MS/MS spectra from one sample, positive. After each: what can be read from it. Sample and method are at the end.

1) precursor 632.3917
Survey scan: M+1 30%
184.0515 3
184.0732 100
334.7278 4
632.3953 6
Composition C32H59NO9P+; not identified further. Likely class: Glycerophospholipids. This scan alone may not settle the call. (p = 0.91). Eluted at 190 s. Collision energy 30.
Fragment ions: 632.3953 C32H59NO9P+ (precursor) | 184.0732 C5H15NO4P+

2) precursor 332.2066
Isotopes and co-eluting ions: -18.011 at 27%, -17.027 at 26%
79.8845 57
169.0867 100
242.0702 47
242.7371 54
Composition C16H30NO6+; not identified further. This scan alone may not settle the call. Much of the strong signal is not assigned to this ion. Eluted at 190 s. Collision energy 30.

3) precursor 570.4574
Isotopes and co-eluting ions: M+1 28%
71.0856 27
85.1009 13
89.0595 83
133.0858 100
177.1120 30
Ion C29H64NO9+, likely [M+NH4]+ of C29H60O9; structure open. (p = 0.72). Eluted at 190 s. Collision energy 30.
Structure candidates for C29H60O9 [M+NH4]+, most likely first: CCCCCCCCCCCCCOCCOCCOCCOCCOCCOCCOCCOCCO: 0.26 | CCCCCCCCOCCOCCOCCOCCOCCOCCOCCOCCOCCCCC: 0.03 | something else: 0.71
Fragment ions: 177.1120 C8H17O4+ | 133.0858 C6H13O3+ | 89.0595 C4H9O2+ | 85.1009 C6H13+ | 71.0856 C5H11+

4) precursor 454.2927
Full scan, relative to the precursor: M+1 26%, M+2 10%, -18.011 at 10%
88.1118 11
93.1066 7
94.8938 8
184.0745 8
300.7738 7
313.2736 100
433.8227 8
Best ion formula, uncertain: C21H45NO7P+. (p = 0.82). Eluted at 190 s. Collision energy 30.
Fragment ions: 313.2736 C19H37O3+ | 184.0745 C12H10NO+ | 88.1118 C5H14N+

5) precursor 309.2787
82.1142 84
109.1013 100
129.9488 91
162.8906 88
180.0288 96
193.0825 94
Best ion formula, uncertain: C20H37O2+. Much of the strong signal is not assigned to this ion. The spectrum may be mixed. Eluted at 190 s. Collision energy 30.

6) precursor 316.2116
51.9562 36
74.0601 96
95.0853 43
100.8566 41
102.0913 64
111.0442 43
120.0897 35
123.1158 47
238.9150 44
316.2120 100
Best ion formula, uncertain: C16H30NO5+. (p = 0.65) The spectrum may be mixed. Eluted at 190 s. Collision energy 30.
Structure candidates for C16H29NO5 [M+H]+, most likely first: CCOC(=O)CCCC(=O)OC1CC(C)(C)N(O)C(C)(C)C1: 0.08 | C=C(C)C(=O)OCC(O)COC1CC(C)(C)N(O)C(C)(C)C1: 0.04 | COC(=O)CCCCC(=O)OC1CC(C)(C)N(O)C(C)(C)C1: 0.04 | something else: 0.84
Fragment ions: 316.2120 C16H30NO5+ (precursor) | 123.1158 C9H15+ | 111.0442 C6H7O2+ | 102.0913 C5H12NO+ | 95.0853 C7H11+ | 74.0601 C3H8NO+

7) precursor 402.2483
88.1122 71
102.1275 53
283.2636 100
Best ion formula, uncertain: C20H36NO7+. This ion alone may not settle the call. (p = 0.68) The spectrum may be mixed. Eluted at 191 s. Collision energy 30.
Fragment ions: 102.1275 C6H16N+ | 88.1122 C5H14N+

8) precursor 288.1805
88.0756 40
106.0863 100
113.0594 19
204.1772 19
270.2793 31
Composition C14H26NO5+; not identified further. This scan alone may not settle the call. (p = 0.96) The spectrum may be mixed. Eluted at 191 s. Collision energy 30.
Fragment ions: 113.0594 C6H9O2+ | 106.0863 C4H12NO2+ | 88.0756 C4H10NO+

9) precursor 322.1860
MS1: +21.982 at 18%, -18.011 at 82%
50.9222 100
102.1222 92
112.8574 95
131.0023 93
Best ion formula, uncertain: C14H28NO7+. This scan alone may not settle the call. Much of the strong signal is not assigned to this ion. Eluted at 191 s. Collision energy 30.

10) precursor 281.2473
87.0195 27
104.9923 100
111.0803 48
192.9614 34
Best ion formula, uncertain: C18H33O2+. This scan alone may not settle the call. Much of the strong signal is not assigned to this ion. The spectrum may be mixed. Eluted at 191 s. Collision energy 30.

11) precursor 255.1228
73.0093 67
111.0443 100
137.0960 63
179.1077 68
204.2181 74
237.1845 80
Composition C13H19O5+; not identified further. This scan alone may not settle the call. The spectrum may be mixed. Eluted at 191 s. Collision energy 30.

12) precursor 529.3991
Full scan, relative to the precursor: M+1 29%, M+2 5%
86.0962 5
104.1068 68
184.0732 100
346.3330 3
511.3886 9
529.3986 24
Tentative formulas, best first: C32H53N2O4+ (81% of fragment height). If right, neutral C32H52N2O4, [M+H]+. Assuming C32H53N2O4+: peaks explained: 511.3886 C32H51N2O3+, 104.1068 C5H14NO+, 86.0962 C5H12N+. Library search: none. Eluted at 191 s. Collision energy 30.

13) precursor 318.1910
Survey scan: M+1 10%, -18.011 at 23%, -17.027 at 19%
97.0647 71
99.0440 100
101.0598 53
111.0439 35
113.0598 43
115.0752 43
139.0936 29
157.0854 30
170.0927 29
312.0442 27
Best ion formula, uncertain: C15H28NO6+. (p = 0.87). Eluted at 191 s. Collision energy 30.
Fragment ions: 157.0854 C8H13O3+ | 115.0752 C6H11O2+ | 113.0598 C6H9O2+ | 111.0439 C6H7O2+ | 101.0598 C5H9O2+ | 99.0440 C5H7O2+ | 97.0647 C6H9O+

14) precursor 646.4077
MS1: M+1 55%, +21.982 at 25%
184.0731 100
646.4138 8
Best ion formula, uncertain: C33H61NO9P+. Eluted at 191 s. Collision energy 30.
Fragment ions: 646.4138 C33H61NO9P+ (precursor) | 184.0731 C5H15NO4P+

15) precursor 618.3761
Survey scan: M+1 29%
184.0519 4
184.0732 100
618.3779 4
Best ion formula, uncertain: C31H57NO9P+. Eluted at 192 s. Collision energy 30.
Fragment ions: 618.3779 C31H57NO9P+ (precursor) | 184.0732 C5H15NO4P+

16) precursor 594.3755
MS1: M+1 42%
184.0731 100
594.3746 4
A weak lead: PC 21:1;O, C29H56NO9P, [M+H]+. (p = 0.55). Eluted at 192 s. Collision energy 30.
Fragment ions: 594.3746 C29H57NO9P+ (precursor) | 184.0731 C5H15NO4P+

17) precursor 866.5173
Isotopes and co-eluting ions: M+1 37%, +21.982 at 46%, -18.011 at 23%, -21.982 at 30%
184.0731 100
Best ion formula, uncertain: C46H77NO12P+. (p = 0.62). Eluted at 192 s. Collision energy 30.
Structure candidates for C46H76NO12P [M+H]+, most likely first: CCC=CCC(O)C=CC=CC=CC=CC(O)C(O)CCCC(=O)OCC(COP(=O)([O-])OCC[N+](C)(C)C)OC(=O)CCCCCCCCc1oc(CCC)c(C)c1C: 0.22 | CCC=CCC(O)C=CC=CC=CC=CC(O)C(O)CCCC(=O)OC(COC(=O)CCCCCCCCc1oc(CCC)c(C)c1C)COP(=O)([O-])OCC[N+](C)(C)C: 0.20 | something else: 0.58
Fragment ions: 184.0731 C5H15NO4P+

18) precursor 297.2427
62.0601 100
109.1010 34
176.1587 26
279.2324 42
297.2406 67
Best ion formula, uncertain: C18H33O3+. This scan alone may not settle the call. The spectrum may be mixed. Eluted at 192 s. Collision energy 30.

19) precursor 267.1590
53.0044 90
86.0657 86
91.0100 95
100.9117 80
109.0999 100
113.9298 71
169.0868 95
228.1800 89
Best ion formula, uncertain: C15H23O4+. This scan alone may not settle the call. Much of the strong signal is not assigned to this ion. The spectrum may be mixed. Eluted at 192 s. Collision energy 30.

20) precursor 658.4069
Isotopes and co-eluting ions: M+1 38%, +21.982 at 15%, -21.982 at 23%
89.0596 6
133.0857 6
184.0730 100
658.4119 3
A weak lead: PS O-28:4, C34H60NO9P, [M+H]+. (p = 0.57). Eluted at 192 s. Collision energy 30.
Fragment ions: 658.4119 C34H61NO9P+ (precursor) | 184.0730 C5H15NO4P+

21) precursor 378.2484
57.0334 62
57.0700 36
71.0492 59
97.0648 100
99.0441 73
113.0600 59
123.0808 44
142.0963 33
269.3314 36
Ion C18H36NO7+, likely [M+NH4]+ of C18H32O7; structure open. (p = 0.70) The spectrum may be mixed. Eluted at 192 s. Collision energy 30.
Fragment ions: 123.0808 C8H11O+ | 113.0600 C6H9O2+ | 99.0441 C5H7O2+ | 97.0648 C6H9O+ | 71.0492 C4H7O+ | 57.0700 C4H9+ | 57.0334 C3H5O+

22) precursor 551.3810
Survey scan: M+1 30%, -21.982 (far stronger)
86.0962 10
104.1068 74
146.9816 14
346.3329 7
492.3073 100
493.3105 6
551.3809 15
Mass differences fit C3H9N to 492.3073. Fragments with one fitting formula: 104.1068 C5H14NO+, 86.0962 C5H12N+. Commonly read as 104.1068 (choline), though other structures fit. Tentative formulas, best first: C32H52N2NaO4+ (79% of fragment height). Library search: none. Eluted at 193 s. Collision energy 30.

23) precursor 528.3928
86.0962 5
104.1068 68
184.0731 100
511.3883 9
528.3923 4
Fragments with one fitting formula: 104.1068 C5H14NO+, 86.0962 C5H12N+. Commonly read as 104.1068 (choline), though other structures fit. Formula: undetermined. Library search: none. Eluted at 193 s. Collision energy 30.

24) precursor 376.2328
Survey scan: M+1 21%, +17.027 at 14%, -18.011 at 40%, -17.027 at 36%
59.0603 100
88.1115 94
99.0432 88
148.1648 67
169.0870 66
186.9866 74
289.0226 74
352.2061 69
Composition C18H34NO7+; not identified further. This scan alone may not settle the call. Eluted at 193 s. Collision energy 30.

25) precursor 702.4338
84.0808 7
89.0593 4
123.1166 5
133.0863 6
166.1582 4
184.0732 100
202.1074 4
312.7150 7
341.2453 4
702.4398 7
Best ion formula, uncertain: C36H65NO10P+. (p = 0.55) The spectrum may be mixed. Eluted at 193 s. Collision energy 30.
Fragment ions: 702.4398 C36H65NO10P+ (precursor) | 341.2453 C16H38O5P+ | 202.1074 C9H16NO4+ | 184.0732 C5H15NO4P+ | 123.1166 C9H15+ | 84.0808 C5H10N+

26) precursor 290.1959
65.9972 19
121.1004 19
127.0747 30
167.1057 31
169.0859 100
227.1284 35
Best ion formula, uncertain: C14H28NO5+. Much of the strong signal is not assigned to this ion. The spectrum may be mixed. Eluted at 193 s. Collision energy 30.

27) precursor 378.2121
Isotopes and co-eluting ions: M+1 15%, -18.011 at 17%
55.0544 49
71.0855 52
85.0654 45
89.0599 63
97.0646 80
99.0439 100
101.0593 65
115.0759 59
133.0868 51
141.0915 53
Best ion formula, uncertain: C17H32NO8+. This scan alone may not settle the call. (p = 0.71). Eluted at 194 s. Collision energy 30.
Structure candidates for C17H28O8 [M+NH4]+, most likely first: C(OCC(COCC1CO1)(COCC1CO1)COCC1CO1)C1CO1: 0.10 | something else: 0.90
Fragment ions: 141.0915 C8H13O2+ | 115.0759 C6H11O2+ | 101.0593 C5H9O2+ | 99.0439 C5H7O2+ | 97.0646 C6H9O+ | 89.0599 C4H9O2+ | 85.0654 C5H9O+ | 71.0855 C5H11+ | 55.0544 C4H7+

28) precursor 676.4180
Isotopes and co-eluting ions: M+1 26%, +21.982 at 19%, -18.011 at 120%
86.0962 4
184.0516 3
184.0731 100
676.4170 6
Ion C34H63NO10P+, likely [M+H]+ of C34H62NO10P; structure open. (p = 0.72). Eluted at 194 s. Collision energy 30.
Fragment ions: 676.4170 C34H63NO10P+ (precursor) | 184.0731 C5H15NO4P+

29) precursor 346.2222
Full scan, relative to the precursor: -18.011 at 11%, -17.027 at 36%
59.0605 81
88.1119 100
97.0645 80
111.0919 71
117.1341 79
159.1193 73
Composition C17H32NO6+; not identified further. This scan alone may not settle the call. Much of the strong signal is not assigned to this ion. Eluted at 194 s. Collision energy 30.

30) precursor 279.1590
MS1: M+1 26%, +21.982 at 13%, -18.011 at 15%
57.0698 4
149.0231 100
Ion C16H23O4+, likely [M+H]+ of C16H22O4; structure open. (p = 0.75). Eluted at 195 s. Collision energy 30.
Structure candidates for C16H22O4 [M+H]+, most likely first: Dibutyl phthalate, CCCCOC(=O)c1ccccc1C(=O)OCCCC: 0.32 | Diisobutyl phthalate, CC(C)COC(=O)c1ccccc1C(=O)OCC(C)C: 0.07 | Octyl hydrogen phthalate, CCCCCCCCOC(=O)c1ccccc1C(=O)O: 0.03 | something else: 0.58
Fragment ions: 149.0231 C8H5O3+ | 57.0698 C4H9+

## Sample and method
MS platform: Thermo Orbitrap ID-X Tribrid
Run type: pooled QC
Method: positive mode lipidomics, C18
Sample: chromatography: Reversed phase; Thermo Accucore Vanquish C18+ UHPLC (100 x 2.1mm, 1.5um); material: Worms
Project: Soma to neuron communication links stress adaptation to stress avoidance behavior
